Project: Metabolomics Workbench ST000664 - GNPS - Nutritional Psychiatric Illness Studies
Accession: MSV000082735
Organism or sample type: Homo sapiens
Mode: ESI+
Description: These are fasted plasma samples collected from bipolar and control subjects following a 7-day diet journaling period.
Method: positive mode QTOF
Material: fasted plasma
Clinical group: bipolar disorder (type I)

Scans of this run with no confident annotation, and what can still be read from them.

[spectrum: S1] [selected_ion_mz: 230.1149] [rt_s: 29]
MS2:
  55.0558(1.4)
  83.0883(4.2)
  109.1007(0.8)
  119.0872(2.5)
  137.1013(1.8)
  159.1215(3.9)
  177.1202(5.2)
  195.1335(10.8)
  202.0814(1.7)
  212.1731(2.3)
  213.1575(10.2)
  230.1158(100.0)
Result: Tentative composition C9H21KNO3+. Another ion of the same compound would help confirm this.

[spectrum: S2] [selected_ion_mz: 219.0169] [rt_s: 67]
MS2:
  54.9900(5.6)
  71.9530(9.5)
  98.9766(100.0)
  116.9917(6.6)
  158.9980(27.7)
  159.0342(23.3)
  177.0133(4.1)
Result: Reads as metal adduct ion. (p = 0.66)

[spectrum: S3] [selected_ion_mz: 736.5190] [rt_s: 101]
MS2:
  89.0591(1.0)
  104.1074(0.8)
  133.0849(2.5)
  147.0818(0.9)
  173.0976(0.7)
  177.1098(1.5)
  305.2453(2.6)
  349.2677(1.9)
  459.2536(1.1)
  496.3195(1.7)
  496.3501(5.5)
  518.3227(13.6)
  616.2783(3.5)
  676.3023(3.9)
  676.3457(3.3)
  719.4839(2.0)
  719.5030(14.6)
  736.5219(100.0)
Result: By mass alone: 104.1074 C5H14NO+, 89.0591 C4H9O2+.

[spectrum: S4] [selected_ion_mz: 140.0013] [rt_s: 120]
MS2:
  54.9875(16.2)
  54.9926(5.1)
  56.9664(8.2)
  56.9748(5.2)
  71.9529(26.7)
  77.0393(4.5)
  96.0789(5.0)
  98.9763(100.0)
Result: Reads as inorganic or metal-containing ion. (p = 0.80)

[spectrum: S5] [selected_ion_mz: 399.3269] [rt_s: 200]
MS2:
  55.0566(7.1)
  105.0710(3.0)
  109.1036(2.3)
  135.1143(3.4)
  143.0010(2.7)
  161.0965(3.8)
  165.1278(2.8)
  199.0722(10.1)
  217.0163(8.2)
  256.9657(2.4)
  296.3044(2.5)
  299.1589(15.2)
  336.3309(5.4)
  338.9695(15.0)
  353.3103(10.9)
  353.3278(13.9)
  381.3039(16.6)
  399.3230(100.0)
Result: By mass alone: 105.0710 C8H9+.

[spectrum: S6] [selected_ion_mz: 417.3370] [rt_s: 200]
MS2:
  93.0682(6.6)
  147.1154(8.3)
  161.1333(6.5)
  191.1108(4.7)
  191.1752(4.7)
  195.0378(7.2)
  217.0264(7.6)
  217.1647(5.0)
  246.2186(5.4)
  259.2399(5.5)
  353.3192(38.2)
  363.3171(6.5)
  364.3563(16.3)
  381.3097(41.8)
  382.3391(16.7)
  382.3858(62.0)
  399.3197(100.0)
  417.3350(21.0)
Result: Tentative composition C27H45O3+.

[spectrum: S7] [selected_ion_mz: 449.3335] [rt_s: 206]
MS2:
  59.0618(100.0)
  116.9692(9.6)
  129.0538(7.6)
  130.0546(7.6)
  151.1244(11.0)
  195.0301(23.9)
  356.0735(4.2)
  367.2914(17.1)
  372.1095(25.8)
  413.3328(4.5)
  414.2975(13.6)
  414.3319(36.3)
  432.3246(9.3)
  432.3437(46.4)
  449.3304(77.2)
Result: Precursor loses H2O + NH3 to 414.2975. By mass alone: 151.1244 C9H15N2+.

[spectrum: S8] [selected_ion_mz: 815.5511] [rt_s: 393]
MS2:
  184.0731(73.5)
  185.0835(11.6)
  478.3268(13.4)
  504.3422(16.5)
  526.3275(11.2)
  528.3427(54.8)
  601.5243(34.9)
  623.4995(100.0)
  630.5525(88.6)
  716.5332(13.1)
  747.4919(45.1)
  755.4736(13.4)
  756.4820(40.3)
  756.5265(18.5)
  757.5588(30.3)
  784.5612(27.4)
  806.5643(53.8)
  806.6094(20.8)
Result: Precursor loses C3H9N to 756.4820, C5H8 to 747.4919.

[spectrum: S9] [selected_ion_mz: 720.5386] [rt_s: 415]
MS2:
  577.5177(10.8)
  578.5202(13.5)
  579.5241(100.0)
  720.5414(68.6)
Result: Tentatively the lipid PC 31:1 (C39H76NO8P, [M+H]+). The selected precursor is its M+2 isotope peak. (p = 0.62)

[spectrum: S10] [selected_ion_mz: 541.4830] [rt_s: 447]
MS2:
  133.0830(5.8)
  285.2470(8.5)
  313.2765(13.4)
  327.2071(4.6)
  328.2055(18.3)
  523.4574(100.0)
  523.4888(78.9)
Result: Tentative composition C33H65O5+. Another ion of the same compound would help confirm this. Some main peaks are unassigned, so the spectrum may be mixed.

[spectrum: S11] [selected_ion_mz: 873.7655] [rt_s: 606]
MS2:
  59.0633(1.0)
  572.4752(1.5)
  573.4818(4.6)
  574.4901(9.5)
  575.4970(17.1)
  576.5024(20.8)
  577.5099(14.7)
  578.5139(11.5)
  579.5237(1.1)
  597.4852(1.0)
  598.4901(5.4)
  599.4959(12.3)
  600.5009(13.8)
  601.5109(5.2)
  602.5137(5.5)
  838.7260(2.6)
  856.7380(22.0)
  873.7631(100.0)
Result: Tentative composition C54H101N2O6+. Another ion of the same compound would help confirm this. (p = 0.69).
Peaks: m/z 873.7631 precursor; m/z 856.7380 C54H98NO6+ (NH3 lost); m/z 838.7260 C54H96NO5+ (H2O + NH3 lost); m/z 602.5137 C38H68NO4+; m/z 601.5109 C38H67NO4+•; m/z 600.5009 C38H66NO4+; m/z 599.4959 C38H65NO4+•; m/z 597.4852 C34H65N2O6+; m/z 578.5139 C36H68NO4+; m/z 577.5099 C36H67NO4+•; m/z 576.5024 C36H66NO4+; m/z 575.4970 C32H67N2O6+; m/z 573.4818 C32H65N2O6+

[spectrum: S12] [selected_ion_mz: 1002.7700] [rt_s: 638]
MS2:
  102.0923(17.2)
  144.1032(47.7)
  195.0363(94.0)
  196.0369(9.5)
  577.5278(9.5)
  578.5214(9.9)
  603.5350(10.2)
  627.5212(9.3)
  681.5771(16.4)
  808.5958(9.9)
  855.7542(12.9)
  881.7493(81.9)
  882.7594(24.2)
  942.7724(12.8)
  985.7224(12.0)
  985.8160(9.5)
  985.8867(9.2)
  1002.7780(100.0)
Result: By mass alone: 144.1032 C7H14NO2+, 102.0923 C5H12NO+.

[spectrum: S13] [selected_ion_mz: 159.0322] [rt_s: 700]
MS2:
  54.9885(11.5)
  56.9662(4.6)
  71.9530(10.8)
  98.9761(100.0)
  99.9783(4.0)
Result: Reads as inorganic or metal-containing ion. (p = 0.80)

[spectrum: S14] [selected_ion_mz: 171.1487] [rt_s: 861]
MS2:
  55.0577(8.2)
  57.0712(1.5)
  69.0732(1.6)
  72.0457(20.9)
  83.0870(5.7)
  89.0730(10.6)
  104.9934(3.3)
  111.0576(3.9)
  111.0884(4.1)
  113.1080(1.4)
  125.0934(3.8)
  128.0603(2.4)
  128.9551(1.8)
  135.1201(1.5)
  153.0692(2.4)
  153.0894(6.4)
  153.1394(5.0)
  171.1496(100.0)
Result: Tentatively 3-Cyclohexyl-1,1-dimethylurea, CN(C)C(=O)NC1CCCCC1 or a related isomer (C9H18N2O, [M+H]+).

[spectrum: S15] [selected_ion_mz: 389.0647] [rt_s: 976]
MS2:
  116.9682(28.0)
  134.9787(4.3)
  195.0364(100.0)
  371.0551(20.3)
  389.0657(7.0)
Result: Possibly a dimer of the ion at 195.0364. Precursor loses H2O to 371.0551.
